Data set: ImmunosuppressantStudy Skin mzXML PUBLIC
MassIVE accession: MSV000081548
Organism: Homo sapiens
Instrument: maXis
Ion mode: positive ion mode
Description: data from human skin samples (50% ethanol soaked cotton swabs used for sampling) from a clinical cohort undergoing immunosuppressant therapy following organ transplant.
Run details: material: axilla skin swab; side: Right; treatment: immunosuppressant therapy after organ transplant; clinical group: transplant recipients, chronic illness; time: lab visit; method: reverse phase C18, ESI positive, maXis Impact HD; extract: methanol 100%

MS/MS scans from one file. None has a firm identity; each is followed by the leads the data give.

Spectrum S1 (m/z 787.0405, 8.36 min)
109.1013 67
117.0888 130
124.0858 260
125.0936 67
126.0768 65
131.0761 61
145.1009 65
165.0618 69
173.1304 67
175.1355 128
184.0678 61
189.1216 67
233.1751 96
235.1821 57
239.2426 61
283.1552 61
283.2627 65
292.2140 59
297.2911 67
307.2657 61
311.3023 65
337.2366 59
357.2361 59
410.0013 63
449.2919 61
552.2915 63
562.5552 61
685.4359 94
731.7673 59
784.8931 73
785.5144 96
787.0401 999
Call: Low-mass fragments fit 145.1009 C11H13+, 109.1013 C8H13+. Formula: undetermined. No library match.

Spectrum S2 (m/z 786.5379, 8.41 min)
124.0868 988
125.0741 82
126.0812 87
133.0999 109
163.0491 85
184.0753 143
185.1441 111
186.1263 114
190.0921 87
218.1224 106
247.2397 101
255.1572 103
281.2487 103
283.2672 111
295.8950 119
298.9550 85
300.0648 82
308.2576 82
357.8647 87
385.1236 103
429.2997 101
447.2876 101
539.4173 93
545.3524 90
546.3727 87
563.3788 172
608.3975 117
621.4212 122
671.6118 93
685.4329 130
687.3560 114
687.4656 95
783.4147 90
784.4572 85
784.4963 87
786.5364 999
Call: Formula: undetermined. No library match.

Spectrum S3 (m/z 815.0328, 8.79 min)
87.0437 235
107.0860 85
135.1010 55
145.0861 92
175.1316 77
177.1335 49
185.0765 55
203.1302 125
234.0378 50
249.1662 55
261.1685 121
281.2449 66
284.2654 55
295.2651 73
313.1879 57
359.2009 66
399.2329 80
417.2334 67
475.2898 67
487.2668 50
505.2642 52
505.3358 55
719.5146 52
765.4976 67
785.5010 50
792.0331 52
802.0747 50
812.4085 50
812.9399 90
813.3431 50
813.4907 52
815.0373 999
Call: Low-mass fragments fit 135.1010 C6H15O3+, 107.0860 C8H11+, 87.0437 C4H7O2+. Formula: undetermined. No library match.

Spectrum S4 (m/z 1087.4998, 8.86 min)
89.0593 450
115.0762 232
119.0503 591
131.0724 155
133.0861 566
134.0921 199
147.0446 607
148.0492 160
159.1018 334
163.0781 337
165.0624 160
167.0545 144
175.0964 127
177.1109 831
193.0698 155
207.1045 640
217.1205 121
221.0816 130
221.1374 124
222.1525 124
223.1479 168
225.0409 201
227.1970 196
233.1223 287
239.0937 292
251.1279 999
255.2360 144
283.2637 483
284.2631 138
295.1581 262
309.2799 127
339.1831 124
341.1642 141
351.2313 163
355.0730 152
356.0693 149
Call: Low-mass fragments fit 115.0762 C6H11O2+, 89.0593 C4H9O2+. Formula: undetermined. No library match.

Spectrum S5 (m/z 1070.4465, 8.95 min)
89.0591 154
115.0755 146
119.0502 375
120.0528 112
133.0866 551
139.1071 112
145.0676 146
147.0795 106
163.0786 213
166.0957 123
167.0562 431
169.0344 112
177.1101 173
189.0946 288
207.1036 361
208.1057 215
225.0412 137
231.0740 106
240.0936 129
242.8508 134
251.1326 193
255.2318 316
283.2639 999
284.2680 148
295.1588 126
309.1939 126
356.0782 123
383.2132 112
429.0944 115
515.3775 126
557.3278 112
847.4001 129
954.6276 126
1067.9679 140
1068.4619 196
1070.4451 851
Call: Low-mass fragments fit 89.0591 C4H9O2+. Formula: undetermined. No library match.

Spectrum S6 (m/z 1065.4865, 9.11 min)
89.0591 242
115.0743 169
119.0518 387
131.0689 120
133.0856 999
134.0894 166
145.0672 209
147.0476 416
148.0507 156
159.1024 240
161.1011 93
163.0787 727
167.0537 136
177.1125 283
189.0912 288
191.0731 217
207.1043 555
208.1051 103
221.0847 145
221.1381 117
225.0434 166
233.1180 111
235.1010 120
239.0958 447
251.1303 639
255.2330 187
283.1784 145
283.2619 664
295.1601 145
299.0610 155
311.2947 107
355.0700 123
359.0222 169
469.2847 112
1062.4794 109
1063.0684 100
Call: Low-mass fragments fit 159.1024 C8H15O3+, 89.0591 C4H9O2+. Formula: undetermined. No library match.

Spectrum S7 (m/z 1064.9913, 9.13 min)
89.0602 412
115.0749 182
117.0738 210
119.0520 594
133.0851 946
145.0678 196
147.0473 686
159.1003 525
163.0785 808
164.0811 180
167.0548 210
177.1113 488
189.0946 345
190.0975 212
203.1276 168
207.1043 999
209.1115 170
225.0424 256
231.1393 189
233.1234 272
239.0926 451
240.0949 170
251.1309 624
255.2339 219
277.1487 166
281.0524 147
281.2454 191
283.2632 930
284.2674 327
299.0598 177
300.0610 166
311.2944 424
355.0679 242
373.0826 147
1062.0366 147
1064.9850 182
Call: Low-mass fragments fit 89.0602 C4H9O2+. Formula: undetermined. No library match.

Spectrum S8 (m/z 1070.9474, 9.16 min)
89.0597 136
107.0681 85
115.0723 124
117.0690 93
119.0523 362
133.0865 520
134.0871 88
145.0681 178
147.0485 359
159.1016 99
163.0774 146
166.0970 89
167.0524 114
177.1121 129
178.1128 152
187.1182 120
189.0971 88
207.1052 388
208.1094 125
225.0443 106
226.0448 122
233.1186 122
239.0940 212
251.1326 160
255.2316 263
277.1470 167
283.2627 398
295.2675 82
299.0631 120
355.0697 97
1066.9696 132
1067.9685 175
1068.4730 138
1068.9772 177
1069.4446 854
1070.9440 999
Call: Low-mass fragments fit 166.0970 C8H12N3O+, 89.0597 C4H9O2+. Formula: undetermined. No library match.

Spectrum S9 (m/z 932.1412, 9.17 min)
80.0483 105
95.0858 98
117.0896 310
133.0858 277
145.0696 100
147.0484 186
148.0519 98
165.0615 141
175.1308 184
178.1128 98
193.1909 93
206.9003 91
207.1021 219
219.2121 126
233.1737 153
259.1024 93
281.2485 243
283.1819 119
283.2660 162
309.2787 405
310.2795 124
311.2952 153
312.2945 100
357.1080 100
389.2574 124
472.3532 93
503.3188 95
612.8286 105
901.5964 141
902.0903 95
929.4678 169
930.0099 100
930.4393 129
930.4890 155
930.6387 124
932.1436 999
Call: Low-mass fragments fit 95.0858 C7H11+. Formula: undetermined. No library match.

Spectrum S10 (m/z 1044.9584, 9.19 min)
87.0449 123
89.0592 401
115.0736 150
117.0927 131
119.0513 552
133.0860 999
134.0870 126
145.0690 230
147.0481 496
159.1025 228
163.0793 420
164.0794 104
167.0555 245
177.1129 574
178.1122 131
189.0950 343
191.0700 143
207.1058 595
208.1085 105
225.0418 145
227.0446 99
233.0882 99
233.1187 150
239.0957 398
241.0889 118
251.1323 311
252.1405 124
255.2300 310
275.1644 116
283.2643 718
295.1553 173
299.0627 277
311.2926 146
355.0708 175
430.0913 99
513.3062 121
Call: Low-mass fragments fit 159.1025 C8H15O3+, 89.0592 C4H9O2+, 87.0449 C4H7O2+. Formula: undetermined. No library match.

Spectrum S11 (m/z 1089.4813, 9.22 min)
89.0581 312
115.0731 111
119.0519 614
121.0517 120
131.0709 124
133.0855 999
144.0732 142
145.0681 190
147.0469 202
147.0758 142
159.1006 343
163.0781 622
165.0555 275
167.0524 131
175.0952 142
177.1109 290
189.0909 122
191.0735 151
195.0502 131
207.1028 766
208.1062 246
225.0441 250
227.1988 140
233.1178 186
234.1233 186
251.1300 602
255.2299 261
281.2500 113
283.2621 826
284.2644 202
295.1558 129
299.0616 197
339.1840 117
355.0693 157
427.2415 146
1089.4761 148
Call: Low-mass fragments fit 147.0758 C5H11N2O3+, 131.0709 C6H11O3+. Formula: undetermined. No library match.

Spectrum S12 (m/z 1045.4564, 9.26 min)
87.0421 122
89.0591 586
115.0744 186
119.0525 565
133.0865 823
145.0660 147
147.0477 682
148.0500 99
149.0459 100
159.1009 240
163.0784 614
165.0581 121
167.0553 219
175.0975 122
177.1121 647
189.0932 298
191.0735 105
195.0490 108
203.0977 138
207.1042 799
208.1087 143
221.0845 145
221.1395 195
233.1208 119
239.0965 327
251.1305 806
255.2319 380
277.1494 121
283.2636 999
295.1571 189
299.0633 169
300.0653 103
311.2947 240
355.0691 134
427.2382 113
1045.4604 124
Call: Low-mass fragments fit 89.0591 C4H9O2+. Formula: undetermined. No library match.

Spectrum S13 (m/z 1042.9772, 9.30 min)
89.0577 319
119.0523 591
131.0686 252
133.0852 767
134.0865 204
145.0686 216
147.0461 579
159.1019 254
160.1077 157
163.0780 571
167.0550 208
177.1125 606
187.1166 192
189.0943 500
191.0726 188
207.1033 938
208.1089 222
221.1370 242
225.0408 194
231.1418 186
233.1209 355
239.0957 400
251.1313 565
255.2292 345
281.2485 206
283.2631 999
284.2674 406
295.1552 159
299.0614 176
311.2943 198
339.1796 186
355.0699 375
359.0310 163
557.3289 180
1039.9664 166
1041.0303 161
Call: Low-mass fragments fit 160.1077 C6H14N3O2+. Formula: undetermined. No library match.

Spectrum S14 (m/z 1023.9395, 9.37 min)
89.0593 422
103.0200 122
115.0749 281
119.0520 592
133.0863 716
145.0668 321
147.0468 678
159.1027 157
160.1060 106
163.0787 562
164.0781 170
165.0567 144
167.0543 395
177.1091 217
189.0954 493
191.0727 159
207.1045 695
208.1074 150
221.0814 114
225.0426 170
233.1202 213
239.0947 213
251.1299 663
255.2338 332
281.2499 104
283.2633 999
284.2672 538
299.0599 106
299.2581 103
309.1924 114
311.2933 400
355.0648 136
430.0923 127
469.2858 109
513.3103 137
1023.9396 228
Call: Low-mass fragments fit 89.0593 C4H9O2+. Formula: undetermined. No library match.

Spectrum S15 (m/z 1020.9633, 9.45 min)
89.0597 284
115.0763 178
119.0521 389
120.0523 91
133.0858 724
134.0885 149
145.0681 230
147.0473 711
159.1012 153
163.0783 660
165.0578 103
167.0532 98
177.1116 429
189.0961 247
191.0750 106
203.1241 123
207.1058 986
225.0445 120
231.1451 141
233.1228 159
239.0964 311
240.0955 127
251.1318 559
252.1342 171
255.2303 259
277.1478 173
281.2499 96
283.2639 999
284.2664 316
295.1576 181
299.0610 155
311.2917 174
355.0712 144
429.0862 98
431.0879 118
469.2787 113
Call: Low-mass fragments fit 115.0763 C6H11O2+, 89.0597 C4H9O2+. Formula: undetermined. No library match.

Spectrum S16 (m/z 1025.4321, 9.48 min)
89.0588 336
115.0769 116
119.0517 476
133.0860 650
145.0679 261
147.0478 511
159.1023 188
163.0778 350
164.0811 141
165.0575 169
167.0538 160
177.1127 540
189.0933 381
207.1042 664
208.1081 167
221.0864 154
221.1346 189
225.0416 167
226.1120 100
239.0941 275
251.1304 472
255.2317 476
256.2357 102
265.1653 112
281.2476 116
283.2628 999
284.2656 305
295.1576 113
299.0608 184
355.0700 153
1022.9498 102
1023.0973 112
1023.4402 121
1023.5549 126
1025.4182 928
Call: Low-mass fragments fit 159.1023 C8H15O3+, 89.0588 C4H9O2+. Formula: undetermined. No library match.
